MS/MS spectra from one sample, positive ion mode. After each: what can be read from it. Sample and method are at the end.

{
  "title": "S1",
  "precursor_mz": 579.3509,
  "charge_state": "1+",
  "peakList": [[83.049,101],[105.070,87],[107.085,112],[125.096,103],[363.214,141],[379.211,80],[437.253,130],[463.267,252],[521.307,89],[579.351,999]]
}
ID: Ion formula probably C30H52NaO9+. Another ion of the same compound would help confirm this. (p = 0.79). Retention time: 4.8 min.
Peak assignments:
83.049: C5H7O+
105.070: C8H9+
107.085: C8H11+
125.096: C8H13O+
363.214: C19H32NaO5+
379.211: C21H31O6+
437.253: C24H37O7+
463.267: C24H40NaO7+
521.307: C27H46NaO8+
579.351: precursor

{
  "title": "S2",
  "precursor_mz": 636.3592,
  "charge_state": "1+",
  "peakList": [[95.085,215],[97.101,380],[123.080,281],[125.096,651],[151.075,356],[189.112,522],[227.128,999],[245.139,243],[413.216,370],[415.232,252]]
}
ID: Ion formula probably C30H54NO13+. Retention time: 4.7 min.
Peak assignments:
95.085: C7H11+
97.101: C7H13+
123.080: C8H11O+
125.096: C8H13O+
151.075: C9H11O2+
189.112: C9H17O4+
227.128: C12H19O4+
413.216: C21H33O8+
415.232: C21H35O8+

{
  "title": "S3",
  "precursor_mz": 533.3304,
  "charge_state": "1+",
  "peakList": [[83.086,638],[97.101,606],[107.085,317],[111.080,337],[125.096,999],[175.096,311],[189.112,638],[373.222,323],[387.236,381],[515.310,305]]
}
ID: Ion formula probably C27H49O10+. Retention time: 4.8 min.
Peak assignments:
83.086: C6H11+
97.101: C7H13+
107.085: C8H11+
111.080: C7H11O+
125.096: C8H13O+
175.096: C8H15O4+
189.112: C9H17O4+
373.222: C19H33O7+

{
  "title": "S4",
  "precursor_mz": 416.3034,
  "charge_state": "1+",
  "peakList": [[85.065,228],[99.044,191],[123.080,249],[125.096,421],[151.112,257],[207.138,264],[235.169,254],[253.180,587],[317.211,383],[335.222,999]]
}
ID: Low-mass fragments fit 151.112 C10H15O+, 125.096 C8H13O+, 123.080 C8H11O+, 99.044 C5H7O2+, 85.065 C5H9O+. No formula scored well. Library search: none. Retention time: 4.8 min.

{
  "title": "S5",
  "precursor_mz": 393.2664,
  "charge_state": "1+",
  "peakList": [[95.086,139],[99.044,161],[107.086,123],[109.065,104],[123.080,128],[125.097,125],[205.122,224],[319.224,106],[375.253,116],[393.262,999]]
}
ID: Ion formula probably C23H37O5+. (p = 0.79). Retention time: 4.8 min.
Peak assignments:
95.086: C7H11+
99.044: C5H7O2+
107.086: C8H11+
109.065: C7H9O+
123.080: C8H11O+
125.097: C8H13O+
205.122: C13H17O2+
375.253: C23H35O4+
393.262: precursor

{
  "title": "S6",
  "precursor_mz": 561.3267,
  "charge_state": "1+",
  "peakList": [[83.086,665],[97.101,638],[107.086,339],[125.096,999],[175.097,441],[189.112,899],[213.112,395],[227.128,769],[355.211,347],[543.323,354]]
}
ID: Ion formula probably C28H49O11+. Retention time: 5.0 min.
Peak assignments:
83.086: C6H11+
97.101: C7H13+
107.086: C8H11+
125.096: C8H13O+
175.097: C8H15O4+
189.112: C9H17O4+
213.112: C11H17O4+
227.128: C12H19O4+
355.211: C19H31O6+

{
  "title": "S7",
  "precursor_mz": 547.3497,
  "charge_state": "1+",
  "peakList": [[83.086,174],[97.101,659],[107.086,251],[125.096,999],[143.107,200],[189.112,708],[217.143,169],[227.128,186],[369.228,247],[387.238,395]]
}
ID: Ion C28H51O10+, likely [M+H]+ of C28H50O10; structure open. (p = 0.83). Retention time: 5.0 min.
Peak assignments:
83.086: C6H11+
97.101: C7H13+
107.086: C8H11+
125.096: C8H13O+
143.107: C8H15O2+
189.112: C9H17O4+
217.143: C11H21O4+
227.128: C12H19O4+
369.228: C20H33O6+
387.238: C20H35O7+

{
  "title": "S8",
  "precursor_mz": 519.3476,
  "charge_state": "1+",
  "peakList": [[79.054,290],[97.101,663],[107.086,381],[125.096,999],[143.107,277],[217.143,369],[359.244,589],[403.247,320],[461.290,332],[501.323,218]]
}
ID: Low-mass fragments fit 143.107 C8H15O2+, 125.096 C8H13O+, 107.086 C8H11+, 97.101 C7H13+, 79.054 C6H7+. No formula scored well. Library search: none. Retention time: 4.9 min.

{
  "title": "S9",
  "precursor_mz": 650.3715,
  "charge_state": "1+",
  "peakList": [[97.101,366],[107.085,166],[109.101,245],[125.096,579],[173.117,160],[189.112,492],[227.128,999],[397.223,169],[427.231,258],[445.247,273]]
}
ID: Ion formula probably C31H56NO13+. Retention time: 5.0 min.
Peak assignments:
97.101: C7H13+
107.085: C8H11+
109.101: C8H13+
125.096: C8H13O+
173.117: C9H17O3+
189.112: C9H17O4+
227.128: C12H19O4+
397.223: C21H33O7+

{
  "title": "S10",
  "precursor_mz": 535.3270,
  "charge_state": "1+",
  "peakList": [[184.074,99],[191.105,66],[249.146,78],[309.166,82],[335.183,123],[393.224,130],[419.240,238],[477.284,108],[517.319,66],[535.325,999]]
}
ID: No formula scored well. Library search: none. Retention time: 4.7 min.

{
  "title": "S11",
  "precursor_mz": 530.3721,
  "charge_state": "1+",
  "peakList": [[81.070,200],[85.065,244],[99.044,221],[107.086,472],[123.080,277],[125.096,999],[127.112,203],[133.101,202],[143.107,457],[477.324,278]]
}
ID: Low-mass fragments fit 143.107 C8H15O2+, 133.101 C10H13+, 127.112 C8H15O+, 125.096 C8H13O+, 123.080 C8H11O+, 107.086 C8H11+, 99.044 C5H7O2+, 85.065 C5H9O+, 81.070 C6H9+. No formula scored well. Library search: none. Retention time: 4.6 min.

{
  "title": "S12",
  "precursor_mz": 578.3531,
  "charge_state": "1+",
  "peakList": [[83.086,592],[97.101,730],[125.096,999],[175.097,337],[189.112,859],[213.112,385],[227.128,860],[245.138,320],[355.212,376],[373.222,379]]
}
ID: Ion formula probably C28H52NO11+. Retention time: 4.9 min.
Peak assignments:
83.086: C6H11+
97.101: C7H13+
125.096: C8H13O+
175.097: C8H15O4+
189.112: C9H17O4+
213.112: C11H17O4+
227.128: C12H19O4+
245.138: C12H21O5+
355.212: C19H31O6+
373.222: C19H33O7+

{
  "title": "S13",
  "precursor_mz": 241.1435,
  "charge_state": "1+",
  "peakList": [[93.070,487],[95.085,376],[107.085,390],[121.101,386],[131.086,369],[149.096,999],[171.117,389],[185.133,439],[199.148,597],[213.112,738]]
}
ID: Ion formula probably C13H21O4+. (p = 0.81). Retention time: 4.5 min.
Peak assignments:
93.070: C7H9+
95.085: C7H11+
107.085: C8H11+
121.101: C9H13+
131.086: C10H11+
149.096: C10H13O+
213.112: C11H17O4+

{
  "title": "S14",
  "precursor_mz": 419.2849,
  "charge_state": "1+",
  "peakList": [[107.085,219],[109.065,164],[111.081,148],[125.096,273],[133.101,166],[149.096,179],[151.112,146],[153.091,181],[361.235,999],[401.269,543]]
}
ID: Low-mass fragments fit 151.112 C10H15O+, 149.096 C10H13O+, 133.101 C10H13+, 125.096 C8H13O+, 111.081 C7H11O+, 109.065 C7H9O+, 107.085 C8H11+. No formula scored well. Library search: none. Retention time: 4.6 min.

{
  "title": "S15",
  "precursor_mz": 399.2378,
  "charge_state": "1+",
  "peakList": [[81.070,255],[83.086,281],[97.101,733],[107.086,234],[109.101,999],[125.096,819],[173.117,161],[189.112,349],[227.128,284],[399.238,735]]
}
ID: Ion C21H35O7+, likely [M+H]+ of C21H34O7; structure open. (p = 0.74). Retention time: 4.7 min.
Peak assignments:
81.070: C6H9+
83.086: C6H11+
97.101: C7H13+
107.086: C8H11+
109.101: C8H13+
125.096: C8H13O+
173.117: C9H17O3+
189.112: C9H17O4+
227.128: C12H19O4+
399.238: precursor

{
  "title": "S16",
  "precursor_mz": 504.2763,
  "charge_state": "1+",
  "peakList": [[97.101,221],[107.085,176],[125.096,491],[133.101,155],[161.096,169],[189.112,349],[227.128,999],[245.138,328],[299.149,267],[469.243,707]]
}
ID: Low-mass fragments fit 133.101 C10H13+, 125.096 C8H13O+, 107.085 C8H11+, 97.101 C7H13+. No formula scored well. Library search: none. Retention time: 4.6 min.

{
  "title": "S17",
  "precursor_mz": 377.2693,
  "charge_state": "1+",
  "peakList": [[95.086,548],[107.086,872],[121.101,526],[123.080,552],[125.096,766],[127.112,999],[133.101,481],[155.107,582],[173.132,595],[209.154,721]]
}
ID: Ion formula probably C23H37O4+. This scan alone may not settle the call. (p = 0.76). Retention time: 4.8 min.
Peak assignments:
95.086: C7H11+
107.086: C8H11+
121.101: C9H13+
123.080: C8H11O+
125.096: C8H13O+
127.112: C8H15O+
133.101: C10H13+
155.107: C9H15O2+
173.132: C13H17+
209.154: C13H21O2+

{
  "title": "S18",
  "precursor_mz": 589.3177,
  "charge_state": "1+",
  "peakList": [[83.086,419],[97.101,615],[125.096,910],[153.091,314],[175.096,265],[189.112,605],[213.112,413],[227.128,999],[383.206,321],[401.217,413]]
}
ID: Low-mass fragments fit 153.091 C9H13O2+, 125.096 C8H13O+, 97.101 C7H13+, 83.086 C6H11+. No formula scored well. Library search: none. Retention time: 5.0 min.

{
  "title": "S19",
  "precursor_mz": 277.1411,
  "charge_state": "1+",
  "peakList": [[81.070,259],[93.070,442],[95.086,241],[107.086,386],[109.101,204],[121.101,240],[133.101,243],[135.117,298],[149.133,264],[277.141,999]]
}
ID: Ion C14H22NaO4+, likely [M+Na]+ of C14H22O4; structure open. This scan alone may not settle the call. (p = 0.91). Retention time: 5.0 min.
Peak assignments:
81.070: C6H9+
93.070: C7H9+
95.086: C7H11+
107.086: C8H11+
109.101: C8H13+
121.101: C9H13+
133.101: C10H13+
135.117: C10H15+
149.133: C11H17+
277.141: precursor

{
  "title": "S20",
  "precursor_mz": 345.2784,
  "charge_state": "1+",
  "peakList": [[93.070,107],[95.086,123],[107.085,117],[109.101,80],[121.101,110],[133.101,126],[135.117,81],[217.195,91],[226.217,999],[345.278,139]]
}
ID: Composition C23H37O2+; not identified further. Some main peaks are unassigned, so the spectrum may be mixed. Retention time: 4.5 min.

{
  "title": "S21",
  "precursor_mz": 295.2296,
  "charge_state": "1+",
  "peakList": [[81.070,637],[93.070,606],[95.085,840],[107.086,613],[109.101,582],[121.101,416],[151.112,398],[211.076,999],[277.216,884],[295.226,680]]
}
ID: Low-mass fragments fit 95.085 C7H11+, 93.070 C7H9+, 81.070 C6H9+. No formula scored well. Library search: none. Retention time: 4.6 min.

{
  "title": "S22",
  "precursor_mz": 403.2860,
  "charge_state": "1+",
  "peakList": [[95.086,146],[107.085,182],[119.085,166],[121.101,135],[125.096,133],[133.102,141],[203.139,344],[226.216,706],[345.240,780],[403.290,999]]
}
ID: Low-mass fragments fit 133.102 C10H13+, 125.096 C8H13O+, 121.101 C9H13+, 119.085 C9H11+, 107.085 C8H11+, 95.086 C7H11+. No formula scored well. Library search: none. Retention time: 5.1 min.

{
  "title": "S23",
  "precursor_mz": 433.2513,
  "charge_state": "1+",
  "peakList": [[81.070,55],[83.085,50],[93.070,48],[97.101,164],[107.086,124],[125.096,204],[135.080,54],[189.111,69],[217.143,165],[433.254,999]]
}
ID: Low-mass fragments fit 135.080 C9H11O+, 125.096 C8H13O+, 107.086 C8H11+, 97.101 C7H13+, 93.070 C7H9+, 83.085 C6H11+, 81.070 C6H9+. No formula scored well. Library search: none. Retention time: 5.0 min.

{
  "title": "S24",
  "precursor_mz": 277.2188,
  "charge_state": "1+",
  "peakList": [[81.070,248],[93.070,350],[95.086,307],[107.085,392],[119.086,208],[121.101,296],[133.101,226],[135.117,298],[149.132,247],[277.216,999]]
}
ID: Ion formula probably C18H29O2+. (p = 0.80). Retention time: 4.6 min.
Peak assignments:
81.070: C6H9+
93.070: C7H9+
95.086: C7H11+
107.085: C8H11+
119.086: C9H11+
121.101: C9H13+
133.101: C10H13+
135.117: C10H15+
149.132: C11H17+
277.216: precursor

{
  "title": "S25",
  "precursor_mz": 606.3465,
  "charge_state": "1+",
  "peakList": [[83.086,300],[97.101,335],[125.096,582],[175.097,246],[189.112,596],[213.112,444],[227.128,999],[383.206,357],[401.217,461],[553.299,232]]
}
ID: Ion formula probably C29H52NO12+. Retention time: 5.0 min.
Peak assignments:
83.086: C6H11+
97.101: C7H13+
125.096: C8H13O+
175.097: C8H15O4+
189.112: C9H17O4+
213.112: C11H17O4+
227.128: C12H19O4+
383.206: C20H31O7+
401.217: C20H33O8+
553.299: C29H45O10+

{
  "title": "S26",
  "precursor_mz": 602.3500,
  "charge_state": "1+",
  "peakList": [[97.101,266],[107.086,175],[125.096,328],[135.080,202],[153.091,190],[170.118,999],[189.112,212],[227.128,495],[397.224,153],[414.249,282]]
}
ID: Ion formula probably C30H52NO11+. (p = 0.67). Retention time: 4.9 min.
Peak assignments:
97.101: C7H13+
107.086: C8H11+
125.096: C8H13O+
135.080: C9H11O+
153.091: C9H13O2+
170.118: C9H16NO2+
189.112: C9H17O4+
227.128: C12H19O4+
414.249: C21H36NO7+

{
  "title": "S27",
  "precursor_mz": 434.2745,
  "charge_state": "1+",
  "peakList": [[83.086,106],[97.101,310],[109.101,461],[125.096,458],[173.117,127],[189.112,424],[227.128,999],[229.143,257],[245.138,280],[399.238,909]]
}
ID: Ion C21H40NO8+, likely [M+NH4]+ of C21H36O8; structure open. (p = 0.97). Retention time: 4.7 min.
Peak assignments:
83.086: C6H11+
97.101: C7H13+
109.101: C8H13+
125.096: C8H13O+
173.117: C9H17O3+
189.112: C9H17O4+
227.128: C12H19O4+
229.143: C12H21O4+
245.138: C12H21O5+
399.238: C21H35O7+

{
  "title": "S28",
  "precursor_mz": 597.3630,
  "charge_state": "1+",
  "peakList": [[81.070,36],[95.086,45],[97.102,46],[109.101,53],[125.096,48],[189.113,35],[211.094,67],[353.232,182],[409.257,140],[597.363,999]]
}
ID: Ion C30H54NaO10+, likely [M+Na]+ of C30H54O10; structure open. (p = 0.86). Retention time: 4.8 min.
Peak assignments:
81.070: C6H9+
95.086: C7H11+
97.102: C7H13+
109.101: C8H13+
125.096: C8H13O+
189.113: C9H17O4+
211.094: C9H16NaO4+
353.232: C20H33O5+
597.363: precursor

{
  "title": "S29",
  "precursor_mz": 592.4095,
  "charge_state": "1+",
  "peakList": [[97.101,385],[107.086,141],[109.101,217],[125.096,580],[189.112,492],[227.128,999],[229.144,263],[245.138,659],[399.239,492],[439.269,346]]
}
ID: Low-mass fragments fit 125.096 C8H13O+, 109.101 C8H13+, 107.086 C8H11+, 97.101 C7H13+. No formula scored well. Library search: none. Retention time: 4.8 min.

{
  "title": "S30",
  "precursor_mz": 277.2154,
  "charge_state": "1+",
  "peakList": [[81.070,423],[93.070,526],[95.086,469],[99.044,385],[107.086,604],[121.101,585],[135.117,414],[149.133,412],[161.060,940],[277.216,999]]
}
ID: Composition C18H29O2+; not identified further. (p = 1.00). Retention time: 4.8 min.
Peak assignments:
81.070: C6H9+
93.070: C7H9+
95.086: C7H11+
99.044: C5H7O2+
107.086: C8H11+
121.101: C9H13+
135.117: C10H15+
149.133: C11H17+
277.216: precursor

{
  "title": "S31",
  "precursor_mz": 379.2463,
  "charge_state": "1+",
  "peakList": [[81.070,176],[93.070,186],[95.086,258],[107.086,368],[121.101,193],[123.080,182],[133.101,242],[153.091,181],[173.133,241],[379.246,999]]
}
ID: Ion formula probably C22H35O5+. (p = 0.74). Retention time: 5.0 min.
Peak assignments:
81.070: C6H9+
93.070: C7H9+
95.086: C7H11+
107.086: C8H11+
121.101: C9H13+
123.080: C8H11O+
133.101: C10H13+
153.091: C9H13O2+
173.133: C13H17+
379.246: precursor

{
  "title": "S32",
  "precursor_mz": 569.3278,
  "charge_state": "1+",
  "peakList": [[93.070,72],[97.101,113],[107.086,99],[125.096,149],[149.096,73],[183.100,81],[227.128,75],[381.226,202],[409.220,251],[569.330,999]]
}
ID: Ion formula probably C28H50NaO10+. Retention time: 5.0 min.
Peak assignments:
93.070: C7H9+
97.101: C7H13+
107.086: C8H11+
125.096: C8H13O+
149.096: C10H13O+
183.100: C8H16NaO3+
227.128: C12H19O4+
381.226: C21H33O6+
409.220: C20H34NaO7+
569.330: precursor

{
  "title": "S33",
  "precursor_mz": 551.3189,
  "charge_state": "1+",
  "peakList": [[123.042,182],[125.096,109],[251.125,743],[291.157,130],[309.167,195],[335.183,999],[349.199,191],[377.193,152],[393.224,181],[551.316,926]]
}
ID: Ion formula probably C28H48NaO9+. (p = 0.69). Retention time: 4.7 min.
Peak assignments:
123.042: C5H8NaO2+
125.096: C8H13O+
251.125: C12H20NaO4+
291.157: C15H24NaO4+
309.167: C15H26NaO5+
335.183: C17H28NaO5+
349.199: C18H30NaO5+
377.193: C19H30NaO6+
393.224: C20H34NaO6+
551.316: precursor

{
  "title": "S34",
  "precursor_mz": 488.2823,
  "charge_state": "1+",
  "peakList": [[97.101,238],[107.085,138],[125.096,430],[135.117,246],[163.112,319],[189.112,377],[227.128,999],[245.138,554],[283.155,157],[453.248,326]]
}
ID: Low-mass fragments fit 163.112 C11H15O+, 135.117 C10H15+, 125.096 C8H13O+, 107.085 C8H11+, 97.101 C7H13+. No formula scored well. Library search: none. Retention time: 4.7 min.

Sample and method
Source given for the study: Homo sapiens
MS platform: Q Exactive
Preparation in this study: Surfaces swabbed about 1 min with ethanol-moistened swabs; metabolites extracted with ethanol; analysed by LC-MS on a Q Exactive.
Run details: material: surface swab; extract: ethanol; setting: house
Title: Homechem LCMS data
